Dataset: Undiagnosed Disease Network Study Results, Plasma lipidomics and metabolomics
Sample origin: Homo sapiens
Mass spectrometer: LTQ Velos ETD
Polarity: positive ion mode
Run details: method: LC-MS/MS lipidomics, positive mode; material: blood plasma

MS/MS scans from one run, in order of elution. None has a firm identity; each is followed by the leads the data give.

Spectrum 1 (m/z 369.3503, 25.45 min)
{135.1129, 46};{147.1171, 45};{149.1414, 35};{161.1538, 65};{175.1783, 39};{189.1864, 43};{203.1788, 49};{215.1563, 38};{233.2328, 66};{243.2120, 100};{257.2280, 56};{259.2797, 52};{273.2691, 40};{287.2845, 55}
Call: Composition C27H45+; not identified further. A better scan would help confirm this. Some main peaks are unassigned, so the spectrum may be mixed.

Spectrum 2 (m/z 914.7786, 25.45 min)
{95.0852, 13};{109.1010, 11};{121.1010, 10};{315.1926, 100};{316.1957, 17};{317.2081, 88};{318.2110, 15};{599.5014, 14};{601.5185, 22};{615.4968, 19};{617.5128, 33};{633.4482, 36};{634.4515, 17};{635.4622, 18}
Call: Tentative composition C57H104NO7+.

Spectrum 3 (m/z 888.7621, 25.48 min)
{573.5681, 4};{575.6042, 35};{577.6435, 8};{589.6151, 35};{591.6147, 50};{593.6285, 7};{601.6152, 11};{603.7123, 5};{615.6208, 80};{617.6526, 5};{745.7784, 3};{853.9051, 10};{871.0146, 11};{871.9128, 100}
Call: Composition C55H102NO7+; not identified further. A better scan would help confirm this.

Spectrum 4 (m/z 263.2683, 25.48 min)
{104.9919, 3};{109.1009, 2};{132.1380, 100} <C7H18NO+ loss of C7H17NO>
Call: Tentative composition C14H35N2O2+.

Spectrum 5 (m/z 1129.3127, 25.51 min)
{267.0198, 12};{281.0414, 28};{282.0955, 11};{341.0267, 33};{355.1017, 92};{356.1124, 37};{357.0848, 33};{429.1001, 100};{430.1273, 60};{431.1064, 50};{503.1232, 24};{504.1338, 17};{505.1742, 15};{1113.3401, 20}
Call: Reads as siloxane background ion. A better scan would help confirm this.

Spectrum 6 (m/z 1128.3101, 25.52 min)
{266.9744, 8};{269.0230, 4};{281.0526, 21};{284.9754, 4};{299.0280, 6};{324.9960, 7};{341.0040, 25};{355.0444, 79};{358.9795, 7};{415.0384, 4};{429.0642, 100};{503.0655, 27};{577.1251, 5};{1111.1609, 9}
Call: Reads as siloxane background ion. A better scan would help confirm this.

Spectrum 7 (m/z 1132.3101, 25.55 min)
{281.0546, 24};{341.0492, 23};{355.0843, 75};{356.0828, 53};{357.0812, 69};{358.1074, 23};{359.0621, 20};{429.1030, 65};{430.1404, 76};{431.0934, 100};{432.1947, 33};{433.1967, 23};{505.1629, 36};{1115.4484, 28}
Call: Reads as siloxane background ion. A better scan would help confirm this.

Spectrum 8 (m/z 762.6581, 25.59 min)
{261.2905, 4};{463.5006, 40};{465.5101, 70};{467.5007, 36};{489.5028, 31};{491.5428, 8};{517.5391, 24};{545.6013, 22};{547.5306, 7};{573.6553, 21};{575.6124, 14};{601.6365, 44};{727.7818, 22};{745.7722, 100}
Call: Composition C47H88NO6+; not identified further. A better scan would help confirm this.

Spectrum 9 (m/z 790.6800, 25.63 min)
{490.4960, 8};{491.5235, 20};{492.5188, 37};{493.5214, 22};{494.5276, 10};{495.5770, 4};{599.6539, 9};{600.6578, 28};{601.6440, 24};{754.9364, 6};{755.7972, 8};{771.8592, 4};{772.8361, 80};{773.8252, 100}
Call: Tentative composition C49H90NO6+. The selected precursor is its M+2 isotope peak.

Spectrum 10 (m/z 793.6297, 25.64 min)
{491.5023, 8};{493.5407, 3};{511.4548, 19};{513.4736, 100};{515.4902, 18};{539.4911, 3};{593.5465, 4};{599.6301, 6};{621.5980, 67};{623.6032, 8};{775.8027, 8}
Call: Composition C49H86NaO6+; not identified further. A better scan would help confirm this.

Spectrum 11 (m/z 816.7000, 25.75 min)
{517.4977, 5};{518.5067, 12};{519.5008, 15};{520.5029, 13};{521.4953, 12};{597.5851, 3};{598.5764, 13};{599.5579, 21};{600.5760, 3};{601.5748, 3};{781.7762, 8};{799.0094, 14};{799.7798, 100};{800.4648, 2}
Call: Tentative composition C51H92NO6+. The selected precursor is its M+2 isotope peak.

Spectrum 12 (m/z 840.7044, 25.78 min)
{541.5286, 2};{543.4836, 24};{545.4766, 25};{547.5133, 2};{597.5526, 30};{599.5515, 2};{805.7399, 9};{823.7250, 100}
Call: Composition C53H94NO6+; not identified further. A better scan would help confirm this. Some main peaks are unassigned, so the spectrum may be mixed.

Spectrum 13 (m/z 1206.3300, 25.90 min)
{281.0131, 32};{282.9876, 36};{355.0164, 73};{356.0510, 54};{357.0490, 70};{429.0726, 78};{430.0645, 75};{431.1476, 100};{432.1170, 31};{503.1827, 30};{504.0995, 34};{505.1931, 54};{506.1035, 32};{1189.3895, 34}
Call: Reads as siloxane background ion. A better scan would help confirm this.

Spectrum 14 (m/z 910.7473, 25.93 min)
{95.0850, 13} <C7H11+>;{107.0849, 4} <C8H11+>;{109.1010, 8} <C8H13+>;{121.1009, 7} <C9H13+>;{123.1166, 7} <C9H15+>;{133.1013, 5} <C10H13+>;{135.1165, 8} <C10H15+>;{149.1322, 5} <C11H17+>;{163.1483, 5} <C12H19+>;{184.0731, 10};{263.2372, 10} <C18H31O+>;{337.2727, 8} <C21H37O3+>;{599.5031, 100} <C39H67O4+>;{601.5179, 36} <C39H69O4+>
Call: Tentative composition C57H100NO7+.

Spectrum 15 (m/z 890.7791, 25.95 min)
{95.0851, 19} <C7H11+>;{109.1008, 15} <C8H13+>;{121.1009, 13} <C9H13+>;{279.2314, 12} <C18H31O2+>;{315.1925, 100};{316.1956, 19};{317.2080, 43};{545.4543, 12} <C35H61O4+>;{575.5027, 26} <C37H67O4+>;{577.5181, 41} <C37H69O4+>;{591.4972, 23} <C37H67O5+>;{593.5134, 18} <C37H69O5+>;{617.5129, 47} <C39H69O5+>;{633.4489, 18}
Call: Tentative composition C55H104NO7+.

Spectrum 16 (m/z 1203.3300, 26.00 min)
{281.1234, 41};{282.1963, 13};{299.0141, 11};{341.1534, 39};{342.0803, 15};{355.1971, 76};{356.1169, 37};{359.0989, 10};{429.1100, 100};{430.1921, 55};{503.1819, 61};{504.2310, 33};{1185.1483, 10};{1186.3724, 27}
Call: Reads as siloxane background ion. A better scan would help confirm this.

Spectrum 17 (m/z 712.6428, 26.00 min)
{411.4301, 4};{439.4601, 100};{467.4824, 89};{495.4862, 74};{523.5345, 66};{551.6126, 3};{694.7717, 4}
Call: Tentative composition C43H86NO6+.

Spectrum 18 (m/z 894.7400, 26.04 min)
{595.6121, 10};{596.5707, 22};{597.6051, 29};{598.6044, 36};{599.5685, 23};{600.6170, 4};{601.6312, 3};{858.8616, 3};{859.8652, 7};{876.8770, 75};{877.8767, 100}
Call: Tentative composition C57H98NO6+. The selected precursor is its M+2 isotope peak.

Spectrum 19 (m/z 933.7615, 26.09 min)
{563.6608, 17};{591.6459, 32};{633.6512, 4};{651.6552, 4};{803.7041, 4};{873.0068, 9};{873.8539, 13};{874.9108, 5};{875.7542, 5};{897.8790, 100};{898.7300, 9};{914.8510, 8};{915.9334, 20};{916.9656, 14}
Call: Tentative composition C59H101N2O6+. This ion alone may not settle the call.

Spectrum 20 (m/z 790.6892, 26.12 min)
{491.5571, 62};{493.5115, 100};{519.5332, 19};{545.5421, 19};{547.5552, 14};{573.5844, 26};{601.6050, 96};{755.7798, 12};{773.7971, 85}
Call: Tentative composition C49H92NO6+. A better scan would help confirm this.

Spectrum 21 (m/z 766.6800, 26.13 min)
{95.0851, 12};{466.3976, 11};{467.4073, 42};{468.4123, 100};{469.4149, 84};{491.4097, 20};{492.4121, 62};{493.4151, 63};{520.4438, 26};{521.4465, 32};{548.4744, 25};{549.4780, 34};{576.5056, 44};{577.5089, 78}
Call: Composition C47H90NO6+; not identified further. The selected precursor is its M+2 isotope peak.

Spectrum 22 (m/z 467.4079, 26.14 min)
{95.0852, 42} <C7H11+>;{97.1008, 8} <C7H13+>;{109.1009, 24} <C8H13+>;{111.1166, 4} <C8H15+>;{123.1166, 11} <C9H15+>;{127.1115, 2} <C8H15O+>;{137.1324, 12} <C10H17+>;{151.1479, 2} <C11H19+>;{155.1429, 28} <C10H19O+>;{165.1636, 2} <C12H21+>;{183.1742, 8} <C12H23O+>;{211.2054, 6} <C14H27O+>;{239.2368, 9} <C16H31O+>;{467.4085, 100} <C29H55O4+ precursor>
Call: Tentative composition C29H55O4+. Likely class: Glycerolipids.

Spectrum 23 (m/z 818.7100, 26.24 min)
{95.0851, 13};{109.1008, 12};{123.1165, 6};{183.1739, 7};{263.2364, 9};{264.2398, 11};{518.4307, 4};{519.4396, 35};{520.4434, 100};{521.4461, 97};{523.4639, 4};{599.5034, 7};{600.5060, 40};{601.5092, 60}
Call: Tentative composition C51H94NO6+. The selected precursor is its M+2 isotope peak.

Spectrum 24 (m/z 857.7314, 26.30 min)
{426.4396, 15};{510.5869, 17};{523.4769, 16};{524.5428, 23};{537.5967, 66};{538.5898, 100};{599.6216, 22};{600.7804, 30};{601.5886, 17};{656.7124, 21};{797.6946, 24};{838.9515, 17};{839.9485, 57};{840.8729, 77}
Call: Tentative composition C53H97N2O6+. This ion alone may not settle the call.

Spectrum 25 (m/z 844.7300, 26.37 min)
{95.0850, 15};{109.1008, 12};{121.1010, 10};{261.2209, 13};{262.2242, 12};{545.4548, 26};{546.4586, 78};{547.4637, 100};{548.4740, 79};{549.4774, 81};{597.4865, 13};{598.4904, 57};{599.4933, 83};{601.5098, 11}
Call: Tentative composition C53H96NO6+. The selected precursor is its M+2 isotope peak.

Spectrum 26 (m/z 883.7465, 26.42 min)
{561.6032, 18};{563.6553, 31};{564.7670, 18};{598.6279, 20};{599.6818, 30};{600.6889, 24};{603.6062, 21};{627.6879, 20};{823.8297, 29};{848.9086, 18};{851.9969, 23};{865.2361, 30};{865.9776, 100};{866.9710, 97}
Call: Tentative composition C55H99N2O6+. This ion alone may not settle the call.

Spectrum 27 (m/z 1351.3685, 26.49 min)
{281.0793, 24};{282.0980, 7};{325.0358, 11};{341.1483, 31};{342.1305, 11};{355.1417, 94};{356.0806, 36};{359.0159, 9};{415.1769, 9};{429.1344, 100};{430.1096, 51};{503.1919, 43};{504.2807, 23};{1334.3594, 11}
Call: Reads as siloxane background ion. A better scan would help confirm this.

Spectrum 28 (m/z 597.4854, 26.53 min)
{93.0695, 38} <C7H9+>;{95.0851, 60} <C7H11+>;{107.0852, 31} <C8H11+>;{109.1009, 37} <C8H13+>;{119.0853, 18} <C9H11+>;{121.1010, 44} <C9H13+>;{123.1166, 22} <C9H15+>;{133.1010, 27} <C10H13+>;{135.1167, 36} <C10H15+>;{147.1168, 17} <C11H15+>;{149.1323, 21} <C11H17+>;{261.2209, 26} <C18H29O+>;{263.2366, 17} <C18H31O+>;{597.4870, 100} <C39H65O4+ precursor>
Call: Tentative composition C39H65O4+.

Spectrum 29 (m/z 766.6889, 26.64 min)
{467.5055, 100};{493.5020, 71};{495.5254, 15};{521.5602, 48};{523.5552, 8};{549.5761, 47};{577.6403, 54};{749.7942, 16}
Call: Tentative composition C47H92NO6+. A better scan would help confirm this.
